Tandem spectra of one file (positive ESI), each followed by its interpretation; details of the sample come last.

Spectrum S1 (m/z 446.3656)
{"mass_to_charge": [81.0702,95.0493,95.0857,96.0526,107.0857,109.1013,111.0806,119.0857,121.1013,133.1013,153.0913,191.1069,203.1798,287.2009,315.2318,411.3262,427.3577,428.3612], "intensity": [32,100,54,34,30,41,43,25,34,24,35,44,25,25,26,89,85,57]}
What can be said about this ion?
Best ion formula, uncertain: C28H48NO3+. Another ion of the same compound would help confirm this. (p = 0.56). RT = 5.8 min.
Fragment ions: 81.0702 = C6H9+; 95.0493 = C6H7O+; 95.0857 = C7H11+; 107.0857 = C8H11+; 109.1013 = C8H13+; 111.0806 = C7H11O+; 119.0857 = C9H11+; 153.0913 = C9H13O2+; 191.1069 = C12H15O2+; 203.1798 = C15H23+; 287.2009 = C19H27O2+; 315.2318 = C21H31O2+; 411.3262 = C28H43O2+

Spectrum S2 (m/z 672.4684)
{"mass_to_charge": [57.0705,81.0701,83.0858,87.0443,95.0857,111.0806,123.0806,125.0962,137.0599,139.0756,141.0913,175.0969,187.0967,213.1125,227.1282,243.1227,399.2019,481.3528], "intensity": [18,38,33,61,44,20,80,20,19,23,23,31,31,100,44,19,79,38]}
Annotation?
Best ion formula, uncertain: C36H66NO10+. RT = 5.8 min.
Fragment ions: 57.0705 = C4H9+; 81.0701 = C6H9+; 83.0858 = C6H11+; 87.0443 = C4H7O2+; 95.0857 = C7H11+; 111.0806 = C7H11O+; 137.0599 = C8H9O2+; 139.0756 = C8H11O2+; 141.0913 = C8H13O2+; 175.0969 = C8H15O4+; 187.0967 = C9H15O4+; 213.1125 = C11H17O4+; 227.1282 = C12H19O4+; 243.1227 = C12H19O5+; 399.2019 = C20H31O8+; 481.3528 = C28H49O6+

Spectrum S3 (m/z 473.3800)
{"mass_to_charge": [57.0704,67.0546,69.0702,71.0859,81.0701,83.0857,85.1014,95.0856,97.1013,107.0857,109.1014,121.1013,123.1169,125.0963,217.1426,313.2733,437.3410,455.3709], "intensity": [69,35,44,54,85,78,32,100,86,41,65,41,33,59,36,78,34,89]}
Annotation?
Formula candidates: C31H53OS+ (86% of fragment height). Neutral losses: H2O to 455.3709. By mass alone: 123.1169 C9H15+, 109.1014 C8H13+, 107.0857 C8H11+, 97.1013 C7H13+, 95.0856 C7H11+, 85.1014 C6H13+, 83.0857 C6H11+, 81.0701 C6H9+, 71.0859 C5H11+, 69.0702 C5H9+, 67.0546 C5H7+, 57.0704 C4H9+. RT = 5.8 min

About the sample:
Species: Homo sapiens
Acquired on: Q Exactive
Run details: clinical group: healthy; method: C18 positive ESI, Q Exactive; material: nasal cavity; extract: ethanol-water (9:1)
Data set: Amerindians UrbanizationGradient
Keywords: feces, urine, skin, urban
Accession: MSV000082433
